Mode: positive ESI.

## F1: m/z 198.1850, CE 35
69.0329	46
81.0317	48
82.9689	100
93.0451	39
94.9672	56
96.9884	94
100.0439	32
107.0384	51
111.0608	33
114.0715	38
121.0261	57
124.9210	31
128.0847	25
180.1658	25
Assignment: Ion formula probably C12H24NO+. Some main peaks are unassigned, so the spectrum may be mixed. Observed at 4461 s.

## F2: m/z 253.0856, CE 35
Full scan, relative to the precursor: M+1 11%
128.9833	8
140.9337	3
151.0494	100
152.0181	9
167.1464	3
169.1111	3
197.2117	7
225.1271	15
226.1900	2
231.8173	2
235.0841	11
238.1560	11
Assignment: Ion formula probably C16H13O3+. This scan alone may not settle the call. Some main peaks are unassigned, so the spectrum may be mixed. Observed at 4462 s.

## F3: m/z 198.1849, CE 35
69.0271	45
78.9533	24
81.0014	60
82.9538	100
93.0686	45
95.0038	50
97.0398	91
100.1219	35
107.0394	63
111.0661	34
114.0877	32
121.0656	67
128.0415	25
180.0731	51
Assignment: Ion formula probably C12H24NO+. Some main peaks are unassigned, so the spectrum may be mixed. Observed at 4463 s.

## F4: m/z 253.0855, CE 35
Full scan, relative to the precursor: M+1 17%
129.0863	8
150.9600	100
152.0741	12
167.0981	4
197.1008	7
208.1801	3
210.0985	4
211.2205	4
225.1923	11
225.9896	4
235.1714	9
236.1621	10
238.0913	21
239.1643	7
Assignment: Ion formula probably C16H13O3+. This scan alone may not settle the call. Observed at 4471 s.

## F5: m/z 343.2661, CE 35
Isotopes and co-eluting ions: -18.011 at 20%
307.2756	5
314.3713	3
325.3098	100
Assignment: Ion formula probably C20H39O2S+. This scan alone may not settle the call. Some main peaks are unassigned, so the spectrum may be mixed. Observed at 4483 s.

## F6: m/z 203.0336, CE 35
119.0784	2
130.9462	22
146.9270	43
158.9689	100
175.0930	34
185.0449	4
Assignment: Reads as inorganic or metal-containing ion. Observed at 4495 s.

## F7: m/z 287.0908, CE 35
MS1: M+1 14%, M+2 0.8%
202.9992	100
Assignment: Ion formula probably C16H15O5+. This scan alone may not settle the call. Observed at 4508 s.

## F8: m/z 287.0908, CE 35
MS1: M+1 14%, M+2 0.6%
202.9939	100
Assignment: Ion formula probably C16H15O5+. This scan alone may not settle the call. Some main peaks are unassigned, so the spectrum may be mixed. Observed at 4510 s.

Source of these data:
Listed for the study as a whole: Petroselinum crispum, blank sample
Acquired on: LTQ-FT (Thermo Fisher Scientific)
Run details: treatment: cultivation shelf grown; organism: Petroselinum crispum; tissue: shoot
Study: LC-MS analysis of parsley
